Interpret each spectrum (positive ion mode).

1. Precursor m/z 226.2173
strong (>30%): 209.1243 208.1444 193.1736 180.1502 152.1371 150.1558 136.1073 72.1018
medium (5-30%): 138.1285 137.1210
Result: Best ion formula, uncertain: C14H28NO+. A better scan would help confirm this. Some main peaks are unassigned, so the spectrum may be mixed. RT 28.5 min.

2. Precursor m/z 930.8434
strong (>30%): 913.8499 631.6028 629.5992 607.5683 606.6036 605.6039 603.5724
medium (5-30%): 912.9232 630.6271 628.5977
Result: Composition C59H110NO6+; not identified further. Likely class: Glycerolipids. What was isolated is the M+2 isotope of that ion. RT 28.5 min.

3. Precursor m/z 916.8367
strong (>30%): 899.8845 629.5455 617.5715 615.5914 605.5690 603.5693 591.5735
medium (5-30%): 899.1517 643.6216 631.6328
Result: Composition C58H110NO6+; not identified further. RT 28.5 min.

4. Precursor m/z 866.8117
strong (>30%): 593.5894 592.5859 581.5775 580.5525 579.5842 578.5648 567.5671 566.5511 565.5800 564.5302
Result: Best ion formula, uncertain: C54H106NO6+. What was isolated is the M+2 isotope of that ion. RT 28.5 min.

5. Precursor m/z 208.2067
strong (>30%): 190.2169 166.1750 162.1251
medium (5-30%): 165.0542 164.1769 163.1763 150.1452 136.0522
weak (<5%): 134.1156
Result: Best ion formula, uncertain: C14H26N+. Some main peaks are unassigned, so the spectrum may be mixed. RT 28.6 min.

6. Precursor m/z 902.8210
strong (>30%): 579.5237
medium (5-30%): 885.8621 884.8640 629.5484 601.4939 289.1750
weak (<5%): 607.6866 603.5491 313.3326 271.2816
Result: Best ion formula, uncertain: C57H108NO6+. Likely class: Glycerolipids. RT 28.6 min.

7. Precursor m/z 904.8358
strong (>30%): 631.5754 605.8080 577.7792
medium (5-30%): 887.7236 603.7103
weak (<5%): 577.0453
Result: Best ion formula, uncertain: C57H110NO6+. RT 28.6 min.

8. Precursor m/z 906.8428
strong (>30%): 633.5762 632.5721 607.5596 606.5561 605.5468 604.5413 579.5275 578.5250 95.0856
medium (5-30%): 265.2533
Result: Composition C57H110NO6+; not identified further. What was isolated is the M+2 isotope of that ion. RT 28.6 min.

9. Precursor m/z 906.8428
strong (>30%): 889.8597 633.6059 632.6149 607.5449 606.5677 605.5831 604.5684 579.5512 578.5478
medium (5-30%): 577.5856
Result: Composition C57H110NO6+; not identified further. What was isolated is the M+2 isotope of that ion. RT 28.6 min.

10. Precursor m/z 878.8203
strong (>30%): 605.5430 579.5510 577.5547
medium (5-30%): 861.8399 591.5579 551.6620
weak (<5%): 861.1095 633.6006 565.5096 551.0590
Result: Best ion formula, uncertain: C55H108NO6+. A better scan would help confirm this. RT 28.6 min.

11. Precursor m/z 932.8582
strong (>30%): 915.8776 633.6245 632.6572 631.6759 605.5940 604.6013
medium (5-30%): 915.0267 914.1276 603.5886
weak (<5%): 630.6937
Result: Composition C59H112NO6+; not identified further. What was isolated is the M+2 isotope of that ion. RT 28.6 min.

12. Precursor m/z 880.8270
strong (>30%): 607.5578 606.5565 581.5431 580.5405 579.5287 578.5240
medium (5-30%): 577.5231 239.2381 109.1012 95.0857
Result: Best ion formula, uncertain: C55H108NO6+. What was isolated is the M+2 isotope of that ion. RT 28.6 min.

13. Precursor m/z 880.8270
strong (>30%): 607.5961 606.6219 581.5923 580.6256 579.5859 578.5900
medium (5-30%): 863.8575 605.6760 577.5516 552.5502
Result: Best ion formula, uncertain: C55H108NO6+. What was isolated is the M+2 isotope of that ion. RT 28.6 min.

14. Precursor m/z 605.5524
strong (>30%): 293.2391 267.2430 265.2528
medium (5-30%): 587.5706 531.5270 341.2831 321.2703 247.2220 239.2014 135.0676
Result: Best ion formula, uncertain: C39H73O4+. Some main peaks are unassigned, so the spectrum may be mixed. RT 28.6 min.

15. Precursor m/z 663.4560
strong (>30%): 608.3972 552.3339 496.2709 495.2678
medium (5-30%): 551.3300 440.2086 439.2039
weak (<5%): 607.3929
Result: [M+H]+ of C42H63O4P, probably Tris(2,4-di-tert-butylphenyl)phosphate, CC(C)(C)c1ccc(OP(=O)(Oc2ccc(C(C)(C)C)cc2C(C)(C)C)Oc2ccc(C(C)(C)C)cc2C(C)(C)C)c(C(C)(C)C)c1. RT 28.6 min.

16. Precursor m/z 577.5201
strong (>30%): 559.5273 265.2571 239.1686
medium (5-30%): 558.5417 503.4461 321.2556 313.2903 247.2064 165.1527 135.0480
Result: Best ion formula, uncertain: C37H69O4+. Some main peaks are unassigned, so the spectrum may be mixed. RT 28.7 min.

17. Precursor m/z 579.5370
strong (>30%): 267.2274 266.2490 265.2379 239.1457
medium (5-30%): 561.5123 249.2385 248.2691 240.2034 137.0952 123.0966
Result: Composition C37H71O4+; not identified further. A better scan would help confirm this. Some main peaks are unassigned, so the spectrum may be mixed. RT 28.7 min.

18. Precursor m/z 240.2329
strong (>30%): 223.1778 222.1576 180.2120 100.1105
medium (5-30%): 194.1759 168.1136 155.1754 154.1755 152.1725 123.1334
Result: Best ion formula, uncertain: C15H30NO+. Some main peaks are unassigned, so the spectrum may be mixed. RT 28.7 min.

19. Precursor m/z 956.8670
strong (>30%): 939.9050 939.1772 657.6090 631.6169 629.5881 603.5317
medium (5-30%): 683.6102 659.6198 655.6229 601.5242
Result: Composition C61H114NO6+; not identified further. RT 28.7 min.

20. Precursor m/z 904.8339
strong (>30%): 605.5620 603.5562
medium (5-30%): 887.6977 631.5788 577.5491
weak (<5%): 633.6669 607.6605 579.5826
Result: Best ion formula, uncertain: C57H110NO6+. A better scan would help confirm this. RT 28.7 min.

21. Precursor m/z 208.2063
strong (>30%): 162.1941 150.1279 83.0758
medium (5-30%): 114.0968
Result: Best ion formula, uncertain: C14H26N+. Some main peaks are unassigned, so the spectrum may be mixed. RT 28.7 min.

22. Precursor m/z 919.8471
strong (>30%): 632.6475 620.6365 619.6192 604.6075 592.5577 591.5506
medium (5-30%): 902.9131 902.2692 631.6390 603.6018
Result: Best ion formula, uncertain: C57H111N2O6+. This ion alone may not settle the call. RT 28.7 min.
Peak assignments: 620.6365 C41H82NO2+; 631.6390 C43H83O2+

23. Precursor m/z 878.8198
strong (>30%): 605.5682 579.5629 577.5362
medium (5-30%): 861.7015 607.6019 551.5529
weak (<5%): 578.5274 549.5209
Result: Best ion formula, uncertain: C55H108NO6+. A better scan would help confirm this. RT 28.7 min.

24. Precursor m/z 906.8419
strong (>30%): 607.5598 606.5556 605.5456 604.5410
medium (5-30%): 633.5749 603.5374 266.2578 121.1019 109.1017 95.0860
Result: Best ion formula, uncertain: C57H110NO6+. What was isolated is the M+2 isotope of that ion. RT 28.7 min.

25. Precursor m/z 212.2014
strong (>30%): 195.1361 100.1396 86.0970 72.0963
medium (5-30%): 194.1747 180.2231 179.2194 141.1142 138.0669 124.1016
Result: Best ion formula, uncertain: C13H26NO+. Some main peaks are unassigned, so the spectrum may be mixed. RT 28.7 min.

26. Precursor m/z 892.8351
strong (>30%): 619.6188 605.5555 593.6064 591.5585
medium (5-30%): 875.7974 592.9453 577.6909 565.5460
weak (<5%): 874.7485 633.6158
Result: Composition C56H110NO6+; not identified further. RT 28.8 min.

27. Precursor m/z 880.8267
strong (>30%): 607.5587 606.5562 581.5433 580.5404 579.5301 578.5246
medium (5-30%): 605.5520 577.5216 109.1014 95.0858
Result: Composition C55H108NO6+; not identified further. What was isolated is the M+2 isotope of that ion. RT 28.8 min.

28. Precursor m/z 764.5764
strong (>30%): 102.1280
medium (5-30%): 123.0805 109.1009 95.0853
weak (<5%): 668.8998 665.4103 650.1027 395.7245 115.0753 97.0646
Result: Low-mass fragments fit 109.1009 C8H13+, 102.1280 C6H16N+, 95.0853 C7H11+. RT 28.8 min.

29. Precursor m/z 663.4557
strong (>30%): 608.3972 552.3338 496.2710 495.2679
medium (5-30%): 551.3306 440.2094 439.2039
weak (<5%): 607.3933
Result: [M+H]+ of C42H63O4P, probably Tris(2,4-di-tert-butylphenyl)phosphate, CC(C)(C)c1ccc(OP(=O)(Oc2ccc(C(C)(C)C)cc2C(C)(C)C)Oc2ccc(C(C)(C)C)cc2C(C)(C)C)c(C(C)(C)C)c1. RT 28.8 min.

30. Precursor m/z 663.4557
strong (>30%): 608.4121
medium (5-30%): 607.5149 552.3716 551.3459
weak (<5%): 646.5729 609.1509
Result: Composition C42H64O4P+; not identified further. A better scan would help confirm this. RT 28.8 min.

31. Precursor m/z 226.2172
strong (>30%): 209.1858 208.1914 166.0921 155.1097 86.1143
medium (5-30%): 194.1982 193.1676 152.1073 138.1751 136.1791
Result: Best ion formula, uncertain: C14H28NO+. A better scan would help confirm this. Some main peaks are unassigned, so the spectrum may be mixed. RT 28.8 min.

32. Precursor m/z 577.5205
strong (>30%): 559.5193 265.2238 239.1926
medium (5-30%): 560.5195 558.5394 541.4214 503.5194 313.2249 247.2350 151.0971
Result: Best ion formula, uncertain: C37H69O4+. Some main peaks are unassigned, so the spectrum may be mixed. RT 28.8 min.

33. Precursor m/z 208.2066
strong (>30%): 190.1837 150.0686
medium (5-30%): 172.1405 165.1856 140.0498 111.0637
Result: Best ion formula, uncertain: C14H26N+. Some main peaks are unassigned, so the spectrum may be mixed. RT 28.9 min.

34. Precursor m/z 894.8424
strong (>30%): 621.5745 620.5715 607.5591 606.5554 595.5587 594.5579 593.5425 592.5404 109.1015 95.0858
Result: Composition C56H110NO6+; not identified further. What was isolated is the M+2 isotope of that ion. RT 28.9 min.

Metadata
Organism or sample type: Homo sapiens
Instrument: LTQ Orbitrap Velos
Strain: HEK293T-ACE2
Material: cells
Treatment: SARS-CoV-2 infection (USA-WA1/2020)
Time: 24 h
Project: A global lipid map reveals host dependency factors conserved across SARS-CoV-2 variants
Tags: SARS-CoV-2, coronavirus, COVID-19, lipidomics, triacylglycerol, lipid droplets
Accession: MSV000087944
